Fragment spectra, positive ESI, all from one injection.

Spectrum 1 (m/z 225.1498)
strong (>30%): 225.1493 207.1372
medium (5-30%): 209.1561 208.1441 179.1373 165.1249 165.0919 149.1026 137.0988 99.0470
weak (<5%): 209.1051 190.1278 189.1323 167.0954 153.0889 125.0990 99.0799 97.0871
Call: Best ion formula, uncertain: C13H21O3+. Estimated probability 0.58. Eluted at 188 s.
Peak formulas, by exact mass: 165.0919 C10H13O2+ | 207.1372 C13H19O2+ | 225.1493 C13H21O3+ precursor

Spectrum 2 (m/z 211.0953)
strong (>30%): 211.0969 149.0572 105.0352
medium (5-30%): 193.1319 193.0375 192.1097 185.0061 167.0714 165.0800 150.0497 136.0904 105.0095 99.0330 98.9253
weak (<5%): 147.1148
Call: Ion formula C11H15O4+; adduct and structure open. This scan alone may not settle the call. Eluted at 191 s.

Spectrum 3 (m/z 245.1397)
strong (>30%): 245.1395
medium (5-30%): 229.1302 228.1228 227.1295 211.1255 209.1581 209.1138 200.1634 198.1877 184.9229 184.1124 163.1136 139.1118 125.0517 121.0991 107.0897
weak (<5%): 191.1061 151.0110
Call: Best ion formula, uncertain: C12H21O5+. This scan alone may not settle the call. Eluted at 192 s.

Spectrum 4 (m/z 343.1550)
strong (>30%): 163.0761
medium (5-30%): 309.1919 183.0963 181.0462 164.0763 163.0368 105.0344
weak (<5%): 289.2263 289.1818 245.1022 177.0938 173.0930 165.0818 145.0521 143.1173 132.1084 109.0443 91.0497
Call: [M+H]+ of C20H22O5; probably Di(propylene glycol) dibenzoate, CC(COCC(C)OC(=O)c1ccccc1)OC(=O)c1ccccc1 or a near isomer. Estimated probability 0.75. Eluted at 201 s.
Peak formulas, by exact mass: 105.0344 C7H5O+ | 163.0761 C10H11O2+
Candidates for C20H22O5 [M+H]+, with the chance of each: Di(propylene glycol) dibenzoate, CC(COCC(C)OC(=O)c1ccccc1)OC(=O)c1ccccc1: 0.43 | 3-(3-benzoyloxypropoxy)propyl benzoate, O=C(OCCCOCCCOC(=O)c1ccccc1)c1ccccc1: 0.04 | not listed: 0.53

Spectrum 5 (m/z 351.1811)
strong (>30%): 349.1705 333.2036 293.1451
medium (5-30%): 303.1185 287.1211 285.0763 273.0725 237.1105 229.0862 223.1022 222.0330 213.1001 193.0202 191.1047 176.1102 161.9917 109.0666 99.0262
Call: Low-mass fragments fit 109.0666 C7H9O+. Eluted at 201 s.

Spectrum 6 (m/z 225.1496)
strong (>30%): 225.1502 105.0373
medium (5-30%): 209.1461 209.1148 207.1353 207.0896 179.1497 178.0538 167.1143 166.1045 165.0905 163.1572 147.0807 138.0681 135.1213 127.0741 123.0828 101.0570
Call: Best ion formula, uncertain: C13H21O3+. This scan alone may not settle the call. Some main peaks are unassigned, so the spectrum may be mixed. Eluted at 202 s.

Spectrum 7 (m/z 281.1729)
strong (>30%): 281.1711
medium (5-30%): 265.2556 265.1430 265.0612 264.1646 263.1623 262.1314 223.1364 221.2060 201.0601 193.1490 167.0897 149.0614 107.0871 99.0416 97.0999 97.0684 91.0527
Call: Best ion formula, uncertain: C14H26NaO4+. The call may need more than this one scan. Eluted at 202 s.

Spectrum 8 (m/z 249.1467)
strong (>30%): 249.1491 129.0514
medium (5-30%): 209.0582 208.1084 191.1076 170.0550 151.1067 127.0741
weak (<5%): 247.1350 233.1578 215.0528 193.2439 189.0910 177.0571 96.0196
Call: Best ion formula, uncertain: C15H21O3+. This scan alone may not settle the call. Eluted at 206 s.

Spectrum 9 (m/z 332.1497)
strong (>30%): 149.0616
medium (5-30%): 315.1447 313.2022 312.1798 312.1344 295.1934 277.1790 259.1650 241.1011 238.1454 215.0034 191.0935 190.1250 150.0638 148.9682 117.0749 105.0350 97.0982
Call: Best ion formula, uncertain: C18H22NO5+. Estimated probability 0.58. Eluted at 207 s.
Peak formulas, by exact mass: 105.0350 C7H5O+ | 149.0616 C9H9O2+

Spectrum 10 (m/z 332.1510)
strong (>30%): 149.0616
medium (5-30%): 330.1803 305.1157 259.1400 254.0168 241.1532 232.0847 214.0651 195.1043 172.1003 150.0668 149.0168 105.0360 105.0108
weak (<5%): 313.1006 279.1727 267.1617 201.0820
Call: Best ion formula, uncertain: C18H22NO5+. This scan alone may not settle the call. Some main peaks are unassigned, so the spectrum may be mixed. Eluted at 208 s.

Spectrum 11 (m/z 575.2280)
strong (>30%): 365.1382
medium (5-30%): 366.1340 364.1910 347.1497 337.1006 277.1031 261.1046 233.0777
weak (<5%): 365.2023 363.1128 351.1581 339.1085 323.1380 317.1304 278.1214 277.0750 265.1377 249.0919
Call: Best ion formula, uncertain: C31H36NaO9+. This scan alone may not settle the call. Estimated probability 0.70. Eluted at 208 s.
Peak formulas, by exact mass: 233.0777 C11H14NaO4+

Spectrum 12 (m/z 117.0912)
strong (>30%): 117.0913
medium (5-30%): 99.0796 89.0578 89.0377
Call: Likely formula C6H12O2 ([M+H]+, ion C6H13O2+). Eluted at 209 s.

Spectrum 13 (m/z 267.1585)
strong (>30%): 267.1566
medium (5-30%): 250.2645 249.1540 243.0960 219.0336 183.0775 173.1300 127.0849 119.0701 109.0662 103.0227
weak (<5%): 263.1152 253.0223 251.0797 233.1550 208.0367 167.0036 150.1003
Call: Best ion formula, uncertain: C15H23O4+. Eluted at 209 s.

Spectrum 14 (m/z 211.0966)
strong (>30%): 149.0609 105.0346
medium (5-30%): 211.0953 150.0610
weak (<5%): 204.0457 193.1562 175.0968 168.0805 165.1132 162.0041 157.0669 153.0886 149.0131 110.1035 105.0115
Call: Likely 2-(2-Hydroxyethoxy)ethyl benzoate, O=C(OCCOCCO)c1ccccc1 (C11H14O4, [M+H]+). Likely class: Benzene and substituted derivatives. This scan alone may not settle the call. Estimated probability 0.76. Eluted at 210 s.
Peak formulas, by exact mass: 105.0346 C7H5O+ benzoyl | 149.0609 C9H9O2+ (piece *CCOC(=O)c1ccccc1) | 211.0953 C11H15O4+ precursor
Candidates for C11H14O4 [M+H]+, with the chance of each: 2-(2-Hydroxyethoxy)ethyl benzoate, O=C(OCCOCCO)c1ccccc1: 0.76 | not listed: 0.24

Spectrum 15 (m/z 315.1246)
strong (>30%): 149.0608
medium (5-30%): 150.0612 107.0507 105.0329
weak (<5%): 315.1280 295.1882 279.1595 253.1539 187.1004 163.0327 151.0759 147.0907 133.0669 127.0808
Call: Likely Diethylene glycol dibenzoate, O=C(OCCOCCOC(=O)c1ccccc1)c1ccccc1 (C18H18O5, [M+H]+). This scan alone may not settle the call. Estimated probability 0.86. Eluted at 210 s.
Peak formulas, by exact mass: 105.0329 C7H5O+ benzoyl | 107.0507 C7H7O+ (piece *C(=O)c1ccccc1) | 149.0608 C9H9O2+ (piece *CCOC(=O)c1ccccc1)
Candidates for C18H18O5 [M+H]+, with the chance of each: Diethylene glycol dibenzoate, O=C(OCCOCCOC(=O)c1ccccc1)c1ccccc1: 0.86 | not listed: 0.14

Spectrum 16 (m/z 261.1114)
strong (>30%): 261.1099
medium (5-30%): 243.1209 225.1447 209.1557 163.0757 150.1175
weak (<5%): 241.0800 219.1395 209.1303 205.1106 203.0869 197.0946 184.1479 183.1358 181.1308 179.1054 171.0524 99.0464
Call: Best ion formula, uncertain: C13H18NaO4+. Another ion of the same compound would help confirm this. Eluted at 210 s.

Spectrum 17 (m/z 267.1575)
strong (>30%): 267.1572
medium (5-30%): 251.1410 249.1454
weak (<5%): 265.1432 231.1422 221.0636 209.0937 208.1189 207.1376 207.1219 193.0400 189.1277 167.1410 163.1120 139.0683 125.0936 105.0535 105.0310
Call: Best ion formula, uncertain: C15H23O4+. Eluted at 212 s.

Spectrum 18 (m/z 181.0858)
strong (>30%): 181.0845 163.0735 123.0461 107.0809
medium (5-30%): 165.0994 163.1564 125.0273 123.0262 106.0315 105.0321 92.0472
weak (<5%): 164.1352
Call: Best ion formula, uncertain: C10H13O3+. Eluted at 212 s.

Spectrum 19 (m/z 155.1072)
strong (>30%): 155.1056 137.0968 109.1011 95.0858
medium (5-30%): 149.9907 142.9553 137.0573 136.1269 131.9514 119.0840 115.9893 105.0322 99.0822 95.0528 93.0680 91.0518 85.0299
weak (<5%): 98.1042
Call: Likely formula C9H14O2 ([M+H]+, ion C9H15O2+). Likely class: Lactones. This scan alone may not settle the call. Estimated probability 0.89. Eluted at 213 s.
Peak formulas, by exact mass: 85.0299 C4H5O2+ | 95.0858 C7H11+ | 99.0822 C6H11O+ | 109.1011 C8H13+ | 119.0840 C9H11+ | 137.0968 C9H13O+ | 155.1056 C9H15O2+ precursor
Candidates for C9H14O2 [M+H]+, with the chance of each: 5-pent-1-enyloxolan-2-one, CCCC=CC1CCC(=O)O1: 0.14 | 5-(3-methylbut-1-enyl)oxolan-2-one, CC(C)C=CC1CCC(=O)O1: 0.03 | not listed: 0.83

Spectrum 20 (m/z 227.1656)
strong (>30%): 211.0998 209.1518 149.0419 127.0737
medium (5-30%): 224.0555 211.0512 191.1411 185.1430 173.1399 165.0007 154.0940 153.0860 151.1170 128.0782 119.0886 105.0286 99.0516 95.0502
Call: Best ion formula, uncertain: C13H23O3+. This scan alone may not settle the call. Some main peaks are unassigned, so the spectrum may be mixed. Eluted at 213 s.

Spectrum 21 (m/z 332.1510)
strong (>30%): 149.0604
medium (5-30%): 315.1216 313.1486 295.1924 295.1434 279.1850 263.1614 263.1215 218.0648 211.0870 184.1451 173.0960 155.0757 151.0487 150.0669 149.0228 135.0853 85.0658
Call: Best ion formula, uncertain: C18H22NO5+. This scan alone may not settle the call. Estimated probability 0.90. Eluted at 214 s.
Peak formulas, by exact mass: 85.0658 C5H9O+ | 149.0228 C8H5O3+ | 149.0604 C9H9O2+ | 173.0960 C12H13O+ | 315.1216 C18H19O5+

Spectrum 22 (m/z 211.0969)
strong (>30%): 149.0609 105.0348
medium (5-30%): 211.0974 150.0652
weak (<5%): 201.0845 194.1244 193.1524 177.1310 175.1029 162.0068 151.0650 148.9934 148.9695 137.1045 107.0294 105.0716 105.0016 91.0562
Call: Likely 2-(2-Hydroxyethoxy)ethyl benzoate, O=C(OCCOCCO)c1ccccc1 (C11H14O4, [M+H]+). Likely class: Benzene and substituted derivatives. This scan alone may not settle the call. Estimated probability 0.74. Eluted at 214 s.
Peak formulas, by exact mass: 105.0348 C7H5O+ benzoyl | 149.0609 C9H9O2+ (piece *CCOC(=O)c1ccccc1) | 211.0974 C11H15O4+ precursor
Candidates for C11H14O4 [M+H]+, with the chance of each: 2-(2-Hydroxyethoxy)ethyl benzoate, O=C(OCCOCCO)c1ccccc1: 0.74 | not listed: 0.26

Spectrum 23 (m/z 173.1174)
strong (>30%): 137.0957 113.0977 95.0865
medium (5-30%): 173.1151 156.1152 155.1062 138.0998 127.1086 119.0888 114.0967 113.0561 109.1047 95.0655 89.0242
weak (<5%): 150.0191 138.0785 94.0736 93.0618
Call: Ion formula C9H17O3+; adduct and structure open. This scan alone may not settle the call. Estimated probability 0.98. Eluted at 215 s.
Peak formulas, by exact mass: 89.0242 C3H5O3+ | 95.0865 C7H11+ | 113.0977 C7H13O+ | 137.0957 C9H13O+ | 155.1062 C9H15O2+

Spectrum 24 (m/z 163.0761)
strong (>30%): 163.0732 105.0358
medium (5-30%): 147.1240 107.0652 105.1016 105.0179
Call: Not annotated. Eluted at 215 s.

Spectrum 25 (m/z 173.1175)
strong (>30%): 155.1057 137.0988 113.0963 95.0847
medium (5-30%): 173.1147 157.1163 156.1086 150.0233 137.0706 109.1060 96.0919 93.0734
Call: Likely formula C9H16O3 ([M+H]+, ion C9H17O3+). This scan alone may not settle the call. Estimated probability 0.84. Eluted at 216 s.
Peak formulas, by exact mass: 95.0847 C7H11+ | 113.0963 C7H13O+ | 155.1057 C9H15O2+

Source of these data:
Sample origin: Homo sapiens
MS platform: maXis
Study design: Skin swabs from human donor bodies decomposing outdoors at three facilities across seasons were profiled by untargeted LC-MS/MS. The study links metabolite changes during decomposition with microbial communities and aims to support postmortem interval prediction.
Run details: extract: 80% methanol; material: skin swab; treatment: decomposition of donor body outdoors; method: reverse phase C18, positive ESI, maXis II; clinical group: deceased
Dataset: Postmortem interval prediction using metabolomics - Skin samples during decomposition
